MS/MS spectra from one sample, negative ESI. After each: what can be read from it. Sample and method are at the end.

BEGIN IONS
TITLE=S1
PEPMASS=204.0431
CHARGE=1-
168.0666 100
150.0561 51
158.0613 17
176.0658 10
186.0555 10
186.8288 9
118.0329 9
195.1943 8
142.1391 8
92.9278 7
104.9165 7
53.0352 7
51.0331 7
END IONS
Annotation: Likely pyridoxine, Cc1ncc(CO)c(CO)c1O (C8H11NO3, [M+Cl]-). Likely class: Pyridines and derivatives. Another ion of the same compound would help confirm this. (p = 0.83). tR 10.8 min.
Peak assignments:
- 168.0666 = C8H10NO3- (loss of HCl)
- 150.0561 = C8H8NO2- (loss of H3ClO)

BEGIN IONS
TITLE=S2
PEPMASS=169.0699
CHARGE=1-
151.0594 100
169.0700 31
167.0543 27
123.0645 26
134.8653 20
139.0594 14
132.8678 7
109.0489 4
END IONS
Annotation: The ion is C8H10NO3-. The selected precursor is its M+1 isotope peak. tR 10.8 min.

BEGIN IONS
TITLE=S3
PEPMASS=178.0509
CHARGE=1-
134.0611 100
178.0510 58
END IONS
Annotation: Tentatively Hippuric acid, O=C(O)CNC(=O)c1ccccc1 or a related isomer (C9H9NO3, [M-H]-). (p = 0.69). tR 10.9 min.
Chance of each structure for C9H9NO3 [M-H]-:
- Hippuric acid, O=C(O)CNC(=O)c1ccccc1 0.37
- not listed 0.63
Peak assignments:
- 178.0510 = C9H8NO3- (precursor)
- 134.0611 = C8H8NO- (loss of CO2)

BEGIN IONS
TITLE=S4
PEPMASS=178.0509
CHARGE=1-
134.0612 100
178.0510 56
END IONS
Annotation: Tentatively Hippuric acid, O=C(O)CNC(=O)c1ccccc1 or a related isomer (C9H9NO3, [M-H]-). (p = 0.69). tR 11.1 min.
Chance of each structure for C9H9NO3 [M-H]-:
- Hippuric acid, O=C(O)CNC(=O)c1ccccc1 0.37
- not listed 0.63
Peak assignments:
- 178.0510 = C9H8NO3- (precursor)
- 134.0612 = C8H8NO- (loss of CO2)

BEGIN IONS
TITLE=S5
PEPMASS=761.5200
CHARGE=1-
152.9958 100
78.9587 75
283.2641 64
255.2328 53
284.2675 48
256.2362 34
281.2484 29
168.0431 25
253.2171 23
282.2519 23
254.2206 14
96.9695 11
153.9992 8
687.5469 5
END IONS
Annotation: Tentatively the lipid PS 34:1 (C40H76NO10P, [M-H]-). The selected precursor is its M+1 isotope peak. (p = 0.62). tR 11.2 min.

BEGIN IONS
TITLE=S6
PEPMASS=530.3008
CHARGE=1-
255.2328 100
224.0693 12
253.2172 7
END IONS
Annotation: Likely the lipid LPC 16:0 (C24H50NO7P, [M+Cl]-). (p = 0.82). tR 11.3 min.
Peak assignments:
- 255.2328 = C16H31O2-
- 253.2172 = C16H29O2-

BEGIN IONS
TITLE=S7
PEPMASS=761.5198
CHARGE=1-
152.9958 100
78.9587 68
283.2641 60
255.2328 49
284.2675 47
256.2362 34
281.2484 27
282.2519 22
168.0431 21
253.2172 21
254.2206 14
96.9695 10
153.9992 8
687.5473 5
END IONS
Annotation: Likely the lipid PS 34:1 (C40H76NO10P, [M-H]-). The selected precursor is its M+1 isotope peak. (p = 0.73). tR 11.3 min.

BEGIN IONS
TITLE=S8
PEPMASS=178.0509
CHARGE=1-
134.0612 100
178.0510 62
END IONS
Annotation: Tentatively Hippuric acid, O=C(O)CNC(=O)c1ccccc1 or a related isomer (C9H9NO3, [M-H]-). (p = 0.69). tR 11.3 min.
Chance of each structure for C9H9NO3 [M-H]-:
- Hippuric acid, O=C(O)CNC(=O)c1ccccc1 0.37
- not listed 0.63
Peak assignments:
- 178.0510 = C9H8NO3- (precursor)
- 134.0612 = C8H8NO- (loss of CO2)

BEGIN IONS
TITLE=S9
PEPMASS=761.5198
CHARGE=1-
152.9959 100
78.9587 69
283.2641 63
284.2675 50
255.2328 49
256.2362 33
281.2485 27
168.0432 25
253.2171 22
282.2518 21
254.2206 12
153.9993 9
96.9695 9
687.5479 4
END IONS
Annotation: Likely the lipid PS 34:1 (C40H76NO10P, [M-H]-). The selected precursor is its M+1 isotope peak. (p = 0.75). tR 11.4 min.

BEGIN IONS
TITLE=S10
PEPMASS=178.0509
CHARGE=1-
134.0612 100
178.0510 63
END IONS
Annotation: Likely Hippuric acid, O=C(O)CNC(=O)c1ccccc1 or a close isomer (C9H9NO3, [M-H]-). (p = 0.81). tR 11.5 min.
Chance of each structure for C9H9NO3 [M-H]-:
- Hippuric acid, O=C(O)CNC(=O)c1ccccc1 0.46
- not listed 0.54
Peak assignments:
- 178.0510 = C9H8NO3- (precursor)
- 134.0612 = C8H8NO- (loss of CO2)

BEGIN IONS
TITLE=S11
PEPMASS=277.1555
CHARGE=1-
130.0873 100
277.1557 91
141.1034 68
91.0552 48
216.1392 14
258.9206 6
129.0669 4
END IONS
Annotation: Tentatively H-Phe-Leu-OH, CC(C)CC(NC(=O)C(N)Cc1ccccc1)C(=O)O or a related isomer (C15H22N2O3, [M-H]-). Likely class: Carboxylic acids and derivatives. (p = 0.68). tR 11.5 min.
Chance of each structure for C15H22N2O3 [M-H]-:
- H-Phe-Leu-OH, CC(C)CC(NC(=O)C(N)Cc1ccccc1)C(=O)O 0.16
- Phenylalanylisoleucine, CCC(C)C(NC(=O)C(N)Cc1ccccc1)C(=O)O 0.12
- not listed 0.72
Peak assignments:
- 277.1557 = C15H21N2O3- (precursor)
- 216.1392 = C14H18NO- (loss of CH3NO2)
- 141.1034 = C7H13N2O-
- 130.0873 = C6H12NO2-
- 129.0669 = C5H9N2O2-
- 91.0552 = C7H7-

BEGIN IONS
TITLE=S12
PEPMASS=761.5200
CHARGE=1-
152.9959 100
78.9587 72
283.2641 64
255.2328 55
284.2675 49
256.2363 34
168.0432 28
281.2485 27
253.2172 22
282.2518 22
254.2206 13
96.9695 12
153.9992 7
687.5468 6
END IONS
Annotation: Tentatively the lipid PS 34:1 (C40H76NO10P, [M-H]-). The selected precursor is its M+1 isotope peak. (p = 0.55). tR 11.5 min.

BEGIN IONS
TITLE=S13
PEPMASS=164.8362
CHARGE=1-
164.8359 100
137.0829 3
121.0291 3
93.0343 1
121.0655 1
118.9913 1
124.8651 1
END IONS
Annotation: No confident formula. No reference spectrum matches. tR 11.6 min.

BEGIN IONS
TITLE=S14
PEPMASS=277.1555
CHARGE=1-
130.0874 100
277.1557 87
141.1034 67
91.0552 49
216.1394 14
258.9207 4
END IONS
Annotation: Tentatively H-Phe-Leu-OH, CC(C)CC(NC(=O)C(N)Cc1ccccc1)C(=O)O or a related isomer (C15H22N2O3, [M-H]-). Likely class: Carboxylic acids and derivatives. (p = 0.68). tR 11.6 min.
Chance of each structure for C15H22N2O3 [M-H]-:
- H-Phe-Leu-OH, CC(C)CC(NC(=O)C(N)Cc1ccccc1)C(=O)O 0.16
- Phenylalanylisoleucine, CCC(C)C(NC(=O)C(N)Cc1ccccc1)C(=O)O 0.12
- not listed 0.72
Peak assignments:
- 277.1557 = C15H21N2O3- (precursor)
- 216.1394 = C14H18NO- (loss of CH3NO2)
- 141.1034 = C7H13N2O-
- 130.0874 = C6H12NO2-
- 91.0552 = C7H7-

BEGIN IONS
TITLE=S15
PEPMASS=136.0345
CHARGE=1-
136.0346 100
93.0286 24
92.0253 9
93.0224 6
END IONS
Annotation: The ion is C5H3N4O-. The selected precursor is its M+1 isotope peak. tR 11.9 min.

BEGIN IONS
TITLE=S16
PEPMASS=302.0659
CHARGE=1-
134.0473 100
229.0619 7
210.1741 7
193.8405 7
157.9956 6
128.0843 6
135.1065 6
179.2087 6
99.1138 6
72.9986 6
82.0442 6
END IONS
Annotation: Tentatively Adenosine, Nc1ncnc2c1ncn2C1OC(CO)C(O)C1O (C10H13N5O4, [M+Cl]-). (p = 0.64). tR 12.1 min.
Chance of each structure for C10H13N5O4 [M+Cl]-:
- Adenosine, Nc1ncnc2c1ncn2C1OC(CO)C(O)C1O 0.64
- not listed 0.36
Peak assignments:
- 134.0473 = C5H4N5-

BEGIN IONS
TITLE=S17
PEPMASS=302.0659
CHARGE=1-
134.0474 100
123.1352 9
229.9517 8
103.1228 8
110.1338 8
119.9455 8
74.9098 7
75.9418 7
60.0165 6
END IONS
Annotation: Tentatively Adenosine, Nc1ncnc2c1ncn2C1OC(CO)C(O)C1O (C10H13N5O4, [M+Cl]-). (p = 0.64). tR 12.2 min.
Chance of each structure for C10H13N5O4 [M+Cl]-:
- Adenosine, Nc1ncnc2c1ncn2C1OC(CO)C(O)C1O 0.64
- not listed 0.36
Peak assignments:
- 134.0474 = C5H4N5-

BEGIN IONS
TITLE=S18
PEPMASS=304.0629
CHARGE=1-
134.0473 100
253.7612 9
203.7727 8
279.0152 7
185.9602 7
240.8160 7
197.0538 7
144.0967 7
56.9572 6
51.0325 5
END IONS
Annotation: Tentatively Adenosine, Nc1ncnc2c1ncn2C1OC(CO)C(O)C1O (C10H13N5O4, [M+Cl]-). The selected precursor is its M+2 isotope peak. (p = 0.51). tR 12.2 min.

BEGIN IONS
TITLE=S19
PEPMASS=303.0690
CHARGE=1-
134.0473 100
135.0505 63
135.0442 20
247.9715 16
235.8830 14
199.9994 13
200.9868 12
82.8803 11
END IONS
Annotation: Tentative composition C10H13ClN5O4-. The selected precursor is its M+1 isotope peak. (p = 0.52). tR 12.2 min.

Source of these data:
Organism or sample type: Mus musculus
Instrument: Thermo Exactive Plus Orbitrap
Preparation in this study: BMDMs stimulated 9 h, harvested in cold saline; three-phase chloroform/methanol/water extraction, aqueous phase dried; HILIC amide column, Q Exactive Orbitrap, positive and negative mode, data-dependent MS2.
Genotype: wild type
Material: bone marrow-derived macrophages
Treatment: cystine starvation plus LPS
Method: HILIC, negative mode
Time: 9 h
Dataset: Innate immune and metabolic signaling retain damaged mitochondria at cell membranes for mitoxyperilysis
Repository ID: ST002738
